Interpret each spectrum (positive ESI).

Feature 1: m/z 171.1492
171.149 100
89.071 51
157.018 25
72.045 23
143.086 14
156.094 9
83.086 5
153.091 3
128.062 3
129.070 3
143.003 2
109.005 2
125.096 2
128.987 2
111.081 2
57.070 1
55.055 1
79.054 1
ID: [M+H]+ of C9H18N2O; a weak lead is 3-Cyclohexyl-1,1-dimethylurea, CN(C)C(=O)NC1CCCCC1 or something close to it. (p = 0.55). RT = 14.3 min.
Fragment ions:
171.149 = precursor
89.071 = C3H9N2O+ (loss of C6H10)
83.086 = C6H11+ (loss of C3H8N2O)
72.045 = C3H6NO+ (loss of C6H13N)
Chance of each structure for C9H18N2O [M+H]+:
3-Cyclohexyl-1,1-dimethylurea, CN(C)C(=O)NC1CCCCC1: 0.28
none of these: 0.72

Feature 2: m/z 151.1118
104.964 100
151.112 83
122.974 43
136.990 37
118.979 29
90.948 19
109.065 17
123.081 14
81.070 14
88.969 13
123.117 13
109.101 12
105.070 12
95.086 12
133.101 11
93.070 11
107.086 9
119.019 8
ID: Best ion formula, uncertain: C10H15O+. RT = 14.4 min

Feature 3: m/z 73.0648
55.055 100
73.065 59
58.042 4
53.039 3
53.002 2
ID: C4H9O+; most likely C4H8O as [M+H]+. No structure assigned. (p = 0.95). RT = 14.4 min.
Fragment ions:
73.065 = precursor
55.055 = C4H7+ (loss of H2O)
Chance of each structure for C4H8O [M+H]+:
Butanone, CCC(C)=O: 0.47
2-methylpropanal, CC(C)C=O: 0.11
none of these: 0.42

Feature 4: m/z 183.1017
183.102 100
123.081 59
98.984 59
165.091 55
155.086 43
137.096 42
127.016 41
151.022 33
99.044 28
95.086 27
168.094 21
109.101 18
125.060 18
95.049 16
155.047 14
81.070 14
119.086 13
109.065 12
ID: C10H15O3+; most likely C10H14O3 as [M+H]+. No structure assigned. (p = 0.79). RT = 14.4 min.
Fragment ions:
183.102 = precursor
165.091 = C10H13O2+ (loss of H2O)
137.096 = C9H13O+ (loss of CH2O2)
125.060 = C7H9O2+ (loss of C3H6O)
123.081 = C8H11O+ (loss of C2H4O2)
119.086 = C9H11+ (loss of CH2O2 + H2O)
109.101 = C8H13+ (loss of C2H2O3)
109.065 = C7H9O+ (loss of C3H6O2)
99.044 = C5H7O2+ (loss of C5H8O)
95.086 = C7H11+ (loss of C3H4O3)
95.049 = C6H7O+ (loss of C4H8O2)
81.070 = C6H9+

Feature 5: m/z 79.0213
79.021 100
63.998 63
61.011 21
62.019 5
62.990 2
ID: Best structure, with high confidence: Dimethyl sulfoxide, C[S+](C)[O-] (C2H6OS, [M+H]+). (p = 0.90). RT = 14.4 min.
Fragment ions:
79.021 = precursor
61.011 = C2H5S+ (loss of H2O)
Chance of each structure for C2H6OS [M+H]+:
Dimethyl sulfoxide, C[S+](C)[O-]: 0.90
none of these: 0.10

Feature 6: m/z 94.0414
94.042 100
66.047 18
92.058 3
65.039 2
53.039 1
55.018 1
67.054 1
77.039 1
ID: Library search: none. No formula scored well. Precursor loses CO to 66.047. Low-mass fragments fit 65.039 C5H5+, 53.039 C4H5+. RT = 14.4 min

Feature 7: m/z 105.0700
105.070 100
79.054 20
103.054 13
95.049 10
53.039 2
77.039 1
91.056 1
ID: Ion formula C8H9+; adduct and structure open. RT = 14.4 min

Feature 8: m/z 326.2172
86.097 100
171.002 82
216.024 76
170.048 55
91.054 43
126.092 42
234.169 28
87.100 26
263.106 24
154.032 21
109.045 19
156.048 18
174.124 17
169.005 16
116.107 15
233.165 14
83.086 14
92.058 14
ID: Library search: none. No formula scored well. Low-mass fragments fit 174.124 C7H16N3O2+, 126.092 C7H12NO+, 116.107 C6H14NO+, 91.054 C7H7+, 86.097 C5H12N+, 83.086 C6H11+. Often a marker: 91.054 (benzyl or tropylium), 86.097 (leucine or isoleucine immonium); isomers are possible. RT = 14.4 min

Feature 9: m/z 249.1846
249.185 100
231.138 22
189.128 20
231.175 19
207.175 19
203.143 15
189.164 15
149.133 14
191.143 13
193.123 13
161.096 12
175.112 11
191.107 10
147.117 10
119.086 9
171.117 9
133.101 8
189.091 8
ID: Ion formula C16H25O2+; adduct and structure open. (p = 0.99). RT = 14.4 min.
Fragment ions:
249.185 = precursor
231.175 = C16H23O+ (loss of H2O)
207.175 = C14H23O+ (loss of C2H2O)
203.143 = C14H19O+ (loss of C2H6O)
193.123 = C12H17O2+ (loss of C4H8)
191.143 = C13H19O+ (loss of C3H6O)
191.107 = C12H15O2+ (loss of C4H10)
189.164 = C14H21+ (loss of C2H4O2)
189.128 = C13H17O+ (loss of C3H8O)
175.112 = C12H15O+ (loss of C4H10O)
171.117 = C13H15+ (loss of C3H10O2)
161.096 = C11H13O+ (loss of C5H12O)
149.133 = C11H17+
147.117 = C11H15+
133.101 = C10H13+
119.086 = C9H11+

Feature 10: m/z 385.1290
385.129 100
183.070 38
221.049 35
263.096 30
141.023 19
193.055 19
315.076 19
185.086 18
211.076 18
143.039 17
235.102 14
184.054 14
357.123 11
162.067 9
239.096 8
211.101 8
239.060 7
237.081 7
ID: C14H21N6O5S+; most likely C14H20N6O5S as [M+H]+. No structure assigned. (p = 0.89). RT = 14.4 min.
Fragment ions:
385.129 = precursor
315.076 = C11H15N4O5S+ (loss of C3H6N2)
239.096 = C10H15N4OS+
239.060 = C9H11N4O2S+
237.081 = C10H13N4OS+
235.102 = C11H15N4S+
221.049 = C9H9N4OS+
211.101 = C9H15N4S+
193.055 = C8H9N4S+
185.086 = C7H13N4S+
184.054 = C7H10N3OS+
183.070 = C7H11N4S+
162.067 = C8H8N3O+
143.039 = C4H7N4S+
141.023 = C4H5N4S+
Chance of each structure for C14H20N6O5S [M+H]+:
CCCSc1nc(N)c2nnn(C3CC(OCC(=O)O)C(O)C3O)c2n1 (in silico): 0.18
none of these: 0.82

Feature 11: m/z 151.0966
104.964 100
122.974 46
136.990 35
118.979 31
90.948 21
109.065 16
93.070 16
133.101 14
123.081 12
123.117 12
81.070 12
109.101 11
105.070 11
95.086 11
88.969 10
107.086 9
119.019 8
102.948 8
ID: C6H15O4+; most likely C6H14O4 as [M+H]+. No structure assigned. Some main peaks are unassigned, so the spectrum may be mixed. RT = 14.5 min

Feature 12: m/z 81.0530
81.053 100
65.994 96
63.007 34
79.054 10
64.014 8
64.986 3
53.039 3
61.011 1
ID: Best ion formula, uncertain: C5H6N+. What was isolated is the M+1 isotope of that ion. RT = 14.5 min

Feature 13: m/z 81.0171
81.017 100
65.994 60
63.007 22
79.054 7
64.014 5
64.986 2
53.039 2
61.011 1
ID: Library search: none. No formula scored well. Precursor loses H2O to 63.007. RT = 14.5 min

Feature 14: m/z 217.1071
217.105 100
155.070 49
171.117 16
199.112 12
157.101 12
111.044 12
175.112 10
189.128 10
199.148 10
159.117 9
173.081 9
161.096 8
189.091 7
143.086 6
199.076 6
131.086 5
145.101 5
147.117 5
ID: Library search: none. No formula scored well. Low-mass fragments fit 155.070 C8H11O3+, 147.117 C11H15+, 111.044 C6H7O2+. RT = 14.5 min

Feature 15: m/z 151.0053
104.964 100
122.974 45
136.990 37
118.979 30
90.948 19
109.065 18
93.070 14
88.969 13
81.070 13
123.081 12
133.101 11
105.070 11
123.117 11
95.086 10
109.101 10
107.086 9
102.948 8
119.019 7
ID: Likely inorganic or metal-containing ion. (p = 0.80). RT = 14.5 min

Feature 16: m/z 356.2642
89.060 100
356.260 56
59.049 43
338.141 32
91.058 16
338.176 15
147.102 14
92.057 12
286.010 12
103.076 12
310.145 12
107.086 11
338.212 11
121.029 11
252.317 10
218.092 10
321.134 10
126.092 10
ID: C16H38NO7+; most likely C16H34O7 as [M+NH4]+. No structure assigned. (p = 0.75). RT = 14.5 min.
Fragment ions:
147.102 = C7H15O3+
121.029 = C7H5O2+
107.086 = C8H11+
103.076 = C5H11O2+
89.060 = C4H9O2+
59.049 = C3H7O+

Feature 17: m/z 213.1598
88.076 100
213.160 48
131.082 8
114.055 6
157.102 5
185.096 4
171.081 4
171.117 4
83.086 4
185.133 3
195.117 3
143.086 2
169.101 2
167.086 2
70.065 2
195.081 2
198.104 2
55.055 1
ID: Tentatively N-cyclohexylmorpholine-4-carboxamide, O=C(NC1CCCCC1)N1CCOCC1 (C11H20N2O2, [M+H]+). (p = 0.53). RT = 14.5 min.
Fragment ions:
213.160 = precursor
131.082 = C5H11N2O2+ (loss of C6H10)
114.055 = C5H8NO2+ (loss of C6H13N)
88.076 = C4H10NO+
Chance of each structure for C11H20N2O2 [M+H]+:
N-cyclohexylmorpholine-4-carboxamide, O=C(NC1CCCCC1)N1CCOCC1: 0.53
none of these: 0.47

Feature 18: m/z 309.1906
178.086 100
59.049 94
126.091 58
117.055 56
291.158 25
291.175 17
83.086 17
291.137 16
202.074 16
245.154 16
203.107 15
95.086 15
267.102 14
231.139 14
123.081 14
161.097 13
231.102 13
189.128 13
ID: Best ion formula, uncertain: C14H29O7+. This scan alone may not settle the call. RT = 14.5 min

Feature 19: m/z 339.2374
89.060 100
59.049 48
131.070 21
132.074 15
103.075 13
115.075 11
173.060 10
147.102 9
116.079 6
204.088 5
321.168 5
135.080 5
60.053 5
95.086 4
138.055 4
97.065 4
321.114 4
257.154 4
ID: C16H35O7+; most likely C16H34O7 as [M+H]+. No structure assigned. (p = 0.86). RT = 14.6 min.
Fragment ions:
147.102 = C7H15O3+
135.080 = C9H11O+
131.070 = C6H11O3+
115.075 = C6H11O2+
103.075 = C5H11O2+
97.065 = C6H9O+
95.086 = C7H11+
89.060 = C4H9O2+
59.049 = C3H7O+

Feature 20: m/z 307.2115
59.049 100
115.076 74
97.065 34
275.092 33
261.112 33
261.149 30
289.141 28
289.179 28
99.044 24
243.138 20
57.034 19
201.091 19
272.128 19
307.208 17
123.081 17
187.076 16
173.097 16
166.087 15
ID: Best ion formula, uncertain: C15H31O6+. RT = 14.6 min

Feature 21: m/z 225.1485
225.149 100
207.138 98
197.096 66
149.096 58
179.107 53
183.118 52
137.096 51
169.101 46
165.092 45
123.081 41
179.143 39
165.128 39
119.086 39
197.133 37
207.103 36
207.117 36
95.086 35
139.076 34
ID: C13H21O3+; most likely C13H20O3 as [M+H]+. No structure assigned. (p = 0.84). RT = 14.6 min.
Fragment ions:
225.149 = precursor
207.138 = C13H19O2+ (loss of H2O)
179.143 = C12H19O+ (loss of CH2O2)
179.107 = C11H15O2+ (loss of C2H6O)
165.128 = C11H17O+ (loss of C2H4O2)
165.092 = C10H13O2+ (loss of C3H8O)
149.096 = C10H13O+ (loss of C3H8O2)
139.076 = C8H11O2+ (loss of C5H10O)
137.096 = C9H13O+ (loss of C4H8O2)
123.081 = C8H11O+
119.086 = C9H11+
95.086 = C7H11+

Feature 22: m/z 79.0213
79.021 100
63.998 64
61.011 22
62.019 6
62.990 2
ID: Best structure, with high confidence: Dimethyl sulfoxide, C[S+](C)[O-] (C2H6OS, [M+H]+). (p = 0.90). RT = 14.6 min.
Fragment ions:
79.021 = precursor
61.011 = C2H5S+ (loss of H2O)
Chance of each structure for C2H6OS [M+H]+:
Dimethyl sulfoxide, C[S+](C)[O-]: 0.90
none of these: 0.10

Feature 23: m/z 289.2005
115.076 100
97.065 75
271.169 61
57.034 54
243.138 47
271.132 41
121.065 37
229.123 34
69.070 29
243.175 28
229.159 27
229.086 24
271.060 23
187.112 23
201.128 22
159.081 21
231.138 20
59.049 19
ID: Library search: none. No formula scored well. Low-mass fragments fit 115.076 C6H11O2+, 97.065 C6H9O+, 69.070 C5H9+, 59.049 C3H7O+, 57.034 C3H5O+. RT = 14.6 min

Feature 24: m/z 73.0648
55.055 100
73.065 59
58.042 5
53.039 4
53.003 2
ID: C4H9O+; most likely C4H8O as [M+H]+. No structure assigned. Likely class: Organooxygen compounds. (p = 0.95). RT = 14.6 min.
Fragment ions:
73.065 = precursor
55.055 = C4H7+ (loss of H2O)
Chance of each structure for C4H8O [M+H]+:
Butanone, CCC(C)=O: 0.47
2-methylpropanal, CC(C)C=O: 0.11
none of these: 0.42

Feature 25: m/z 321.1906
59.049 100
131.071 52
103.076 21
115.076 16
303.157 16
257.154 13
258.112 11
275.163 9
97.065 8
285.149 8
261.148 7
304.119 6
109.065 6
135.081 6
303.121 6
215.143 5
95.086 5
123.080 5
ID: Best ion formula, uncertain: C15H29O7+. This ion alone may not settle the call. (p = 0.69). RT = 14.6 min.
Fragment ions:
135.081 = C9H11O+
131.071 = C6H11O3+
123.080 = C8H11O+
115.076 = C6H11O2+
109.065 = C7H9O+
103.076 = C5H11O2+
97.065 = C6H9O+
95.086 = C7H11+
59.049 = C3H7O+

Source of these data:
Acquired on: Q Exactive HF
Preparation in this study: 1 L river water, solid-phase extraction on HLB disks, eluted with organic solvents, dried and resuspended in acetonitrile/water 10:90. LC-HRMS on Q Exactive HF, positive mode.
Method: LC-HRMS Q Exactive HF, positive mode
Extract: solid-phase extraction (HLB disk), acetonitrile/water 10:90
Material: river surface water
Setting: river, Luxembourg monitoring
Project: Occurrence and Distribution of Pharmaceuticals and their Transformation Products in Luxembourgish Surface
